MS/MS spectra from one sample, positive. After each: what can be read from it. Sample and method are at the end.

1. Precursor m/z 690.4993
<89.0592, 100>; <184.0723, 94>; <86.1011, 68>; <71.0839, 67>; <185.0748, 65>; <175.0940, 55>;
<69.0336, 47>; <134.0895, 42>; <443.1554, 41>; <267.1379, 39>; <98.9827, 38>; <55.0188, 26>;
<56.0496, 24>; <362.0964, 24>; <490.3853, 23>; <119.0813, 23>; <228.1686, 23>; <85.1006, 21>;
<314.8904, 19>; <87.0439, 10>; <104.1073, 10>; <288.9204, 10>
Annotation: Small ions: 119.0813 C4H11N2O2+, 104.1073 C5H14NO+, 89.0592 C4H9O2+, 87.0439 C4H7O2+, 85.1006 C6H13+, 69.0336 C4H5O+, 56.0496 C3H6N+. No formula scored well. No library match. Retention time: 1.6 min.

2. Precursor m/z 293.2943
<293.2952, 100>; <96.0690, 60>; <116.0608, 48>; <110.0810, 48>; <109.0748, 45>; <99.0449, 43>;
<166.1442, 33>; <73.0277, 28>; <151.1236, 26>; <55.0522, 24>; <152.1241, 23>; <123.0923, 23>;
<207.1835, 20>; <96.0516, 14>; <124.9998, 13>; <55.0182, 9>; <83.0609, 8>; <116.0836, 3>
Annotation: Small ions: 151.1236 C9H15N2+, 123.0923 C7H11N2+, 83.0609 C4H7N2+, 73.0277 C3H5O2+, 55.0182 C3H3O+. No formula scored well. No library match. Retention time: 2.2 min.

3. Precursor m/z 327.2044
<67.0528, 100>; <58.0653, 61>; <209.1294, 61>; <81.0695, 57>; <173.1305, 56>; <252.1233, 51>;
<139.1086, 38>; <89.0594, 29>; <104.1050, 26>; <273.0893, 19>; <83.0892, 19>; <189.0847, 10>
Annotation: Small ions: 89.0594 C4H9O2+, 81.0695 C6H9+, 58.0653 C3H8N+. No formula scored well. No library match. Retention time: 2.4 min.

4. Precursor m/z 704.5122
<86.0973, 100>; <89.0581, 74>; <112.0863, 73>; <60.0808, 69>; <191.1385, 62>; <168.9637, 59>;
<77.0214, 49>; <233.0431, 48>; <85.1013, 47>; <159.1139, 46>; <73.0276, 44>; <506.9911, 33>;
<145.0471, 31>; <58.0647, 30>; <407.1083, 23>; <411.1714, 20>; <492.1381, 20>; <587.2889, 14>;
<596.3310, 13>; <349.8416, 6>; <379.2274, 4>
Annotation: Small ions: 112.0863 C5H10N3+, 86.0973 C5H12N+, 85.1013 C6H13+, 73.0276 C3H5O2+, 60.0808 C3H10N+, 58.0647 C3H8N+. No formula scored well. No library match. Retention time: 2.4 min.

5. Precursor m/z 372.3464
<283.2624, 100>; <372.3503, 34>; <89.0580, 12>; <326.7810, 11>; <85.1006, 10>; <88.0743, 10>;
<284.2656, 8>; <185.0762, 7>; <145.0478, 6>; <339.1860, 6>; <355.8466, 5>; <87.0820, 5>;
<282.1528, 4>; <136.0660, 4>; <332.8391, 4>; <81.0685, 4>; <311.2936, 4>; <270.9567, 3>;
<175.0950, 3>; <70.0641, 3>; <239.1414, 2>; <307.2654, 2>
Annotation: Best ion formula, uncertain: C22H46NO3+. Retention time: 3.0 min.
Assigned peaks: 85.1006: C6H13+; 283.2624: C18H35O2+ (loss of C4H11NO); 372.3503: C22H46NO3+ (precursor)

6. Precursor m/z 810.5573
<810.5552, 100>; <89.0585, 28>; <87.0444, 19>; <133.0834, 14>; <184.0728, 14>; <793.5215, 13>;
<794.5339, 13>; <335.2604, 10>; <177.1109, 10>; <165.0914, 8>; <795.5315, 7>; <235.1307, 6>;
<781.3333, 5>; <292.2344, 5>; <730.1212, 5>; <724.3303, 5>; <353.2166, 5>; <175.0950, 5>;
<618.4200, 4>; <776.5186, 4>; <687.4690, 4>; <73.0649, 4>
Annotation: Small ions: 87.0444 C4H7O2+, 73.0649 C4H9O+. No formula scored well. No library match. Retention time: 3.7 min.

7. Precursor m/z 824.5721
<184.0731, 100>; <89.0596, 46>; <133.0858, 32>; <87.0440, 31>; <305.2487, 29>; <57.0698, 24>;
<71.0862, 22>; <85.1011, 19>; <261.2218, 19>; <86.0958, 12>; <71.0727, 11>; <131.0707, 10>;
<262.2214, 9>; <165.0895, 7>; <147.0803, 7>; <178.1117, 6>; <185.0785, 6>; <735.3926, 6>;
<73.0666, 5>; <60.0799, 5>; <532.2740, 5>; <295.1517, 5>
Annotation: Small ions: 131.0707 C6H11O3+, 89.0596 C4H9O2+, 87.0440 C4H7O2+, 86.0958 C5H12N+, 85.1011 C6H13+, 71.0862 C5H11+, 60.0799 C3H10N+, 57.0698 C4H9+. No formula scored well. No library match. Retention time: 4.5 min.

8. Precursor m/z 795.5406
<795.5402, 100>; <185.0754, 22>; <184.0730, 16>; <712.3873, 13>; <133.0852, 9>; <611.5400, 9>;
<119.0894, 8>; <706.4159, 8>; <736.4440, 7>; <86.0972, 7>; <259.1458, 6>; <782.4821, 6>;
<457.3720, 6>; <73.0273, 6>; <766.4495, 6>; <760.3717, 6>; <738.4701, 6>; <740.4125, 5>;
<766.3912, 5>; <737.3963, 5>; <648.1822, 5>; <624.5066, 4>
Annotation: Small ions: 86.0972 C5H12N+. No formula scored well. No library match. Retention time: 5.0 min.

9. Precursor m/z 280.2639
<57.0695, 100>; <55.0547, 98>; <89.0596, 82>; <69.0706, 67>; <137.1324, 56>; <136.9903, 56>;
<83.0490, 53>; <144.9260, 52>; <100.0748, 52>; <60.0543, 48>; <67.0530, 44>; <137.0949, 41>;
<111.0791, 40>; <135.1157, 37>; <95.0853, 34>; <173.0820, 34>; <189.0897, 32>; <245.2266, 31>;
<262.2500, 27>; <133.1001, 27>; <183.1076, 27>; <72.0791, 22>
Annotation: Ion formula C18H34NO+; adduct and structure open. Retention time: 5.3 min.

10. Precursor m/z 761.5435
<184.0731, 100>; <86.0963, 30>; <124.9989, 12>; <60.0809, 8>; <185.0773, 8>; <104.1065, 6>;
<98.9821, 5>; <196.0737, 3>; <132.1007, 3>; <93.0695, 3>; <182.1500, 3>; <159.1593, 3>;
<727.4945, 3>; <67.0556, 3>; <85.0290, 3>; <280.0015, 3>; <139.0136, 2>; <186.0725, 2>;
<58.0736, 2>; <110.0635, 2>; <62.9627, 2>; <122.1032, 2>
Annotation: Ion C40H78N2O9P+, likely [M+NH4]+ of C40H74NO9P; structure open. Retention time: 5.3 min.
Assigned peaks: 60.0809: C3H10N+; 86.0963: C5H12N+; 104.1065: C5H14NO+

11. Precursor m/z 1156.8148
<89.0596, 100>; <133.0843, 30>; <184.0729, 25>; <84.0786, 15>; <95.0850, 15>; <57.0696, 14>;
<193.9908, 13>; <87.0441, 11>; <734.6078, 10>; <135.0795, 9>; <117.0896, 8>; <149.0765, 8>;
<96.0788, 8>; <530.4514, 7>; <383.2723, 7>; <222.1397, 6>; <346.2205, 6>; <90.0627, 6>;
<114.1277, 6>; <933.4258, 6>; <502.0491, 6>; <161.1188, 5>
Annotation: Small ions: 114.1277 C7H16N+, 95.0850 C7H11+, 89.0596 C4H9O2+, 87.0441 C4H7O2+, 57.0696 C4H9+. No formula scored well. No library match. Retention time: 5.4 min.

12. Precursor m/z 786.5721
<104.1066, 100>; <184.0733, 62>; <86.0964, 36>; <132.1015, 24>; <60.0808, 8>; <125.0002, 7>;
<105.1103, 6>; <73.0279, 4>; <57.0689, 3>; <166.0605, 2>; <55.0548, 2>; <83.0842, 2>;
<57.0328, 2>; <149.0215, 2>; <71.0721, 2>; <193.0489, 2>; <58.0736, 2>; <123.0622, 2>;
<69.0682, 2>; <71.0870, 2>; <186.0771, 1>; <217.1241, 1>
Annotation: Small ions: 104.1066 C5H14NO+, 86.0964 C5H12N+, 60.0808 C3H10N+. No formula scored well. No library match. Retention time: 5.4 min.

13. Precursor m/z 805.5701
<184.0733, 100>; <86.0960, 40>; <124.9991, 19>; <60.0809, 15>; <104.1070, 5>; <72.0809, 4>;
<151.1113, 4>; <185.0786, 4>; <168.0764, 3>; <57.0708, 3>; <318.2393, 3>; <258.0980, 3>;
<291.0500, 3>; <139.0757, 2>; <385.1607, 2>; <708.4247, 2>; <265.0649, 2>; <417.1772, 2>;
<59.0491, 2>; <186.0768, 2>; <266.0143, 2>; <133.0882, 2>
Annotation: Small ions: 86.0960 C5H12N+, 60.0809 C3H10N+. No formula scored well. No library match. Retention time: 5.9 min.

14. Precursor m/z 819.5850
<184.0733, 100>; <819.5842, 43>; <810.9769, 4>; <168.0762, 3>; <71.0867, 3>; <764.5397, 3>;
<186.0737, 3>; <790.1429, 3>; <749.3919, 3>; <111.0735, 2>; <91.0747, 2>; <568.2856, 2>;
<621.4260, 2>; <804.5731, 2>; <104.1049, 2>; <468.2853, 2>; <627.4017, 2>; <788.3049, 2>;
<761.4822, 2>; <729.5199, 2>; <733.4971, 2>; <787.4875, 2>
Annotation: Best ion formula, uncertain: C43H84N2O10P+. Retention time: 6.2 min.

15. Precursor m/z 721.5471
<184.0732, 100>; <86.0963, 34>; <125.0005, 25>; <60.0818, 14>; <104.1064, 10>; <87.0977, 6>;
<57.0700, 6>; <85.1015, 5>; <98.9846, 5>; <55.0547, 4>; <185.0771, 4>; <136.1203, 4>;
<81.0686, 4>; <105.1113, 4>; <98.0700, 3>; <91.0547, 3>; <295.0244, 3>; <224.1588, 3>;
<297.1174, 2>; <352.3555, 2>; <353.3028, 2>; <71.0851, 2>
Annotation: Small ions: 104.1064 C5H14NO+, 86.0963 C5H12N+, 57.0700 C4H9+. Tentative formulas, best first: C38H78N2O8P+ (70% of fragment height). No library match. Retention time: 6.4 min.

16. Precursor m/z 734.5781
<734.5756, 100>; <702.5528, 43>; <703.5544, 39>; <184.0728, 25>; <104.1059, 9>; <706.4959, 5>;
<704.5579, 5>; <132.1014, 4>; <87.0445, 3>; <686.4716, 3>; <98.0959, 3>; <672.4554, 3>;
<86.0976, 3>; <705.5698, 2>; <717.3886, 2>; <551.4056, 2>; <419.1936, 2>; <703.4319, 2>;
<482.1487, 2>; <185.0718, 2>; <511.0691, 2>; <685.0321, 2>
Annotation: Neutral losses: CH4O to 702.5528. Small ions: 98.0959 C6H12N+, 87.0445 C4H7O2+. No formula scored well. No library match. Retention time: 6.4 min.

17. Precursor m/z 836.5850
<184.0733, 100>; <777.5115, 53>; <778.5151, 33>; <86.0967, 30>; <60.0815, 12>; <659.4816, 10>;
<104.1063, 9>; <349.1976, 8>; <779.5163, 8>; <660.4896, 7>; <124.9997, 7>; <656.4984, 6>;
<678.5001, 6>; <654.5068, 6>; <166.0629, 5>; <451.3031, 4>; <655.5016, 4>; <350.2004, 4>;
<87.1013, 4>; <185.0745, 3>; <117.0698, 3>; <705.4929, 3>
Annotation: Neutral losses: C3H9N to 777.5115. Small ions: 104.1063 C5H14NO+, 86.0967 C5H12N+, 60.0815 C3H10N+. No formula scored well. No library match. Retention time: 6.6 min.

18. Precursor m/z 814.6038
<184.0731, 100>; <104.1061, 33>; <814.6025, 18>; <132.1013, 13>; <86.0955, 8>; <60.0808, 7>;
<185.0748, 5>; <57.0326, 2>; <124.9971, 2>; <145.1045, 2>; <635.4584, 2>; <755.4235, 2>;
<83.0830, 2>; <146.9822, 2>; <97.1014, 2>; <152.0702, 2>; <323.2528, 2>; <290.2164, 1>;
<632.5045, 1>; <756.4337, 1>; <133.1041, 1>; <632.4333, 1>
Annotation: Small ions: 104.1061 C5H14NO+, 60.0808 C3H10N+. No formula scored well. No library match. Retention time: 6.7 min.

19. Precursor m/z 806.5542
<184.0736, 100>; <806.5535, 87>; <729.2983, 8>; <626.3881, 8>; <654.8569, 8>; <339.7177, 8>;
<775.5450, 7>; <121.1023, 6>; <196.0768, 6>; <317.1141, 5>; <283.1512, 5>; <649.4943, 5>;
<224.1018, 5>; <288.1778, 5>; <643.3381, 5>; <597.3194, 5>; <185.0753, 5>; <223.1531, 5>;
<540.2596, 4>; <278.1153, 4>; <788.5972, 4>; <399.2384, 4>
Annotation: Best ion formula, uncertain: C42H81NO11P+. Retention time: 6.7 min.
Assigned peaks: 223.1531: C10H23O5+; 278.1153: C11H21NO5P+; 317.1141: C14H22O6P+; 540.2596: C23H43NO11P+; 649.4943: C39H70O5P+; 806.5535: C42H81NO11P+ (precursor)

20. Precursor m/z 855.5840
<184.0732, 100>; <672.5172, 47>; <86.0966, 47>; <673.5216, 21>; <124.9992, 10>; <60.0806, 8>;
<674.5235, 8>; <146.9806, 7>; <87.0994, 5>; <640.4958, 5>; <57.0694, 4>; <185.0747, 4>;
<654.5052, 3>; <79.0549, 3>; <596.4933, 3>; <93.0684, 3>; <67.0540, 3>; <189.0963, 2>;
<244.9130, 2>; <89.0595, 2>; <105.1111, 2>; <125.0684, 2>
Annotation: Ion C46H84N2O10P+, likely [M+NH4]+ of C46H80NO10P; structure open. Retention time: 6.7 min.
Assigned peaks: 57.0694: C4H9+; 60.0806: C3H10N+; 86.0966: C5H12N+; 124.9992: C2H6O4P+

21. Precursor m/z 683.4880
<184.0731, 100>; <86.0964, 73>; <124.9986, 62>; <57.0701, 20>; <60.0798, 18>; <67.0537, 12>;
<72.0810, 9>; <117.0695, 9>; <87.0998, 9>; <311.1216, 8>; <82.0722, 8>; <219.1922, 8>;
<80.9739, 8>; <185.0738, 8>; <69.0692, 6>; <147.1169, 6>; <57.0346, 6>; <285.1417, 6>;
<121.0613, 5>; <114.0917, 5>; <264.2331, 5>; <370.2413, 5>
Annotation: Small ions: 147.1169 C11H15+, 117.0695 C9H9+, 114.0917 C6H12NO+, 86.0964 C5H12N+, 72.0810 C4H10N+, 69.0692 C5H9+, 67.0537 C5H7+, 57.0701 C4H9+. No formula scored well. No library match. Retention time: 7.6 min.

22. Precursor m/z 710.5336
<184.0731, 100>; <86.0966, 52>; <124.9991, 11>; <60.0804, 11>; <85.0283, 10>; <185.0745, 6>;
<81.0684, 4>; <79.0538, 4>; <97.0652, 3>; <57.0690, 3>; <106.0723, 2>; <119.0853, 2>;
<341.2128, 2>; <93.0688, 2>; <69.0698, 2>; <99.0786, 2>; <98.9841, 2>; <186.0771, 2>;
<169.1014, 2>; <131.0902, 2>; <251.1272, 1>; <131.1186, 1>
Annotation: Small ions: 86.0966 C5H12N+, 85.0283 C4H5O2+, 60.0804 C3H10N+. No formula scored well. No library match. Retention time: 7.8 min.

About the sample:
Sample origin: Tunicata
MS platform: 6545 Q-TOF LC/MS
Preparation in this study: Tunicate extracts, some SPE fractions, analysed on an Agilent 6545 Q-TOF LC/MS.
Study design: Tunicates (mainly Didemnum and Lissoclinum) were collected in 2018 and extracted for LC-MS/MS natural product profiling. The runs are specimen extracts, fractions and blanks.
Method: Agilent 6545 Q-TOF LC/MS
Material: tunicate
Project: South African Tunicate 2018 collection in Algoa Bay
